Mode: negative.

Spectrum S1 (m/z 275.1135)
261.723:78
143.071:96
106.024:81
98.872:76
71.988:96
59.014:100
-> Best ion formula, uncertain: C12H19O7-. The spectrum may be mixed. It comes off at 1232 s. CE 30.

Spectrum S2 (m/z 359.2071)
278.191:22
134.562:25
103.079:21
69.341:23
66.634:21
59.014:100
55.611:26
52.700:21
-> Best ion formula, uncertain: C18H31O7-. Much of the strong signal is not assigned to this ion. The spectrum may be mixed. It comes off at 1232 s. CE 30.

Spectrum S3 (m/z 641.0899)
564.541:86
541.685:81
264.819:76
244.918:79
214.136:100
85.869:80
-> Likely inorganic or metal-containing ion. Confidence 0.65. It comes off at 1232 s. CE 30.

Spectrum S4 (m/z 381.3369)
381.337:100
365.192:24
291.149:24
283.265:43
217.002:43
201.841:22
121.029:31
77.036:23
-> Best ion formula, uncertain: C24H45O3-. The spectrum may be mixed. It comes off at 1232 s. CE 30.

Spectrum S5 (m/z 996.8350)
996.835:36 [precursor]
732.591:7 [C41H83NO7P-]
714.580:4 [C41H81NO6P-]
282.252:7
281.249:100 [C18H33O2-]
267.233:8 [C17H31O2-]
-> Ion C59H115NO8P-, likely [M-H]- of C59H116NO8P; structure open. Likely class: Glycerophospholipids. Confidence 0.89. It comes off at 1233 s. CE 30.
Candidates for C59H116NO8P [M-H]-, with the chance of each: 24% CCCCCCCCC=CCCCCCCCC(=O)OC(COCCCCCCCCCCCCCCCCCC)COP(=O)(O)OCCNC(=O)CCCCCCCCCCCCCCCCC; 13% CCCCCCCCC=CCCCCCCCC(=O)OC(COCCCCCCCCCCCCCCCCCCCC)COP(=O)(O)OCCNC(=O)CCCCCCCCCCCCCCC; 63% not listed

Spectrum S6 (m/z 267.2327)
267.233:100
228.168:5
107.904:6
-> Best ion formula, uncertain: C17H31O2-. This ion alone may not settle the call. It comes off at 1233 s. CE 30.

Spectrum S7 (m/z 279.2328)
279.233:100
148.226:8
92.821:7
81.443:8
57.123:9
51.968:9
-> Best ion formula, uncertain: C18H31O2-. A better scan would help confirm this. It comes off at 1233 s. CE 30.

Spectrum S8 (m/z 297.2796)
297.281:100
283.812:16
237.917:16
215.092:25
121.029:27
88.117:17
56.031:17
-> Best ion formula, uncertain: C19H37O2-. The spectrum may be mixed. It comes off at 1233 s. CE 30.

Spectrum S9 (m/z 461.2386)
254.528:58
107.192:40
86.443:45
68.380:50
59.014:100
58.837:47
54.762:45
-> Best ion formula, uncertain: C22H37O10-. A better scan would help confirm this. Much of the strong signal is not assigned to this ion. The spectrum may be mixed. It comes off at 1233 s. CE 30.

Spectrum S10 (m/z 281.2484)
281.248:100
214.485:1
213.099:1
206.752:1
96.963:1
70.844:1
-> Best ion formula, uncertain: C18H33O2-. May be an in-source fragment. It comes off at 1234 s. CE 30.

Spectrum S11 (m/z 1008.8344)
1008.835:34 [precursor]
744.595:5
295.264:18 [C19H35O2-]
282.253:9
281.249:100 [C18H33O2-]
-> Best ion formula, uncertain: C60H115NO8P-. It comes off at 1234 s. CE 30.

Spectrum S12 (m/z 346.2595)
232.270:13
162.755:14
122.556:14
108.190:14
87.476:14
59.014:100 [C2H3O2-]
-> Ion formula C18H36NO5-; adduct and structure open. A better scan would help confirm this. Confidence 0.95. It comes off at 1234 s. CE 30.

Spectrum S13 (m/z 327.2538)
327.255:100 [precursor]
110.381:26
107.015:24
59.014:57 [C2H3O2-]
-> Ion formula C19H35O4-; adduct and structure open. A better scan would help confirm this. Confidence 0.92. The spectrum may be mixed. It comes off at 1234 s. CE 30.

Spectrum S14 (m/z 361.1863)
264.736:30
114.489:27
69.532:31
59.014:100 [C2H3O2-]
-> Ion formula C17H29O8-; adduct and structure open. A better scan would help confirm this. Confidence 0.94. The spectrum may be mixed. It comes off at 1234 s. CE 30.

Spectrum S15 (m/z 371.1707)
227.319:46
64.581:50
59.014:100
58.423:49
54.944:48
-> Best ion formula, uncertain: C18H27O8-. A better scan would help confirm this. Much of the strong signal is not assigned to this ion. The spectrum may be mixed. It comes off at 1234 s. CE 30.

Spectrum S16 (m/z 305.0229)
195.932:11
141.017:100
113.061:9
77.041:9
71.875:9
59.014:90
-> Reads as salt cluster ion (C8H12O8Na3-). Confidence 0.97. The spectrum may be mixed. It comes off at 1235 s. CE 30.

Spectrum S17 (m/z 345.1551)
345.152:25 [precursor]
309.163:22
113.061:29 [C6H9O2-]
59.014:100 [C2H3O2-]
-> Best ion formula, uncertain: C16H25O8-. Confidence 0.87. The spectrum may be mixed. It comes off at 1235 s. CE 30.

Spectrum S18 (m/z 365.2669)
365.268:20 [precursor]
327.897:13
283.264:100 [C18H35O2-]
282.712:14
208.070:12
186.111:12
121.029:17
111.001:11
71.886:12
59.014:12 [C2H3O2-]
-> Best ion formula, uncertain: C20H38NaO4-. This ion alone may not settle the call. Confidence 0.73. It comes off at 1235 s. CE 30.

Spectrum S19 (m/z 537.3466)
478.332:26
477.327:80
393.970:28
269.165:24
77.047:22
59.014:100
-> Losses from the precursor: C2H4O2 to 477.327. Formula: undetermined. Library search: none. It comes off at 1235 s. CE 30.

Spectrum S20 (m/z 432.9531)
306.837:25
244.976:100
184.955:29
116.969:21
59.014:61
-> Likely inorganic or metal-containing ion. Confidence 0.65. The spectrum may be mixed. It comes off at 1235 s. CE 30.

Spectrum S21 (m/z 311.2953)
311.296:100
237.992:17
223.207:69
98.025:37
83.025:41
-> Best ion formula, uncertain: C20H39O2-. The spectrum may be mixed. It comes off at 1236 s. CE 30.

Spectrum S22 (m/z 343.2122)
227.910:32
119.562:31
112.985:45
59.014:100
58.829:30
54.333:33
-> Best ion formula, uncertain: C18H31O6-. Much of the strong signal is not assigned to this ion. The spectrum may be mixed. It comes off at 1236 s. CE 30.

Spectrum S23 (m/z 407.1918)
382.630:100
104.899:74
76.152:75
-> Best ion formula, uncertain: C18H31O10-. A better scan would help confirm this. Much of the strong signal is not assigned to this ion. It comes off at 1236 s. CE 30.

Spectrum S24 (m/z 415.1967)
78.077:26
59.014:100 [C2H3O2-]
-> Best ion formula, uncertain: C20H31O9-. A better scan would help confirm this. Confidence 0.70. The spectrum may be mixed. It comes off at 1236 s. CE 30.

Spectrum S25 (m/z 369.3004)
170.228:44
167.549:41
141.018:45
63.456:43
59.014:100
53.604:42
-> Ion C22H41O4-, likely [M-H]- of C22H42O4; structure open. The spectrum may be mixed. It comes off at 1236 s. CE 30.

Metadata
Source: Caenorhabditis elegans
Mass spectrometer: Thermo Orbitrap ID-X Tribrid
This injection: time: day 1 adult; material: whole worms (day 1 adults); medium: NGM plates with OP50, 51 mM NaCl; method: negative mode lipidomics, C18; genotype: wild type; sample source: C.Elegans tissue
Project: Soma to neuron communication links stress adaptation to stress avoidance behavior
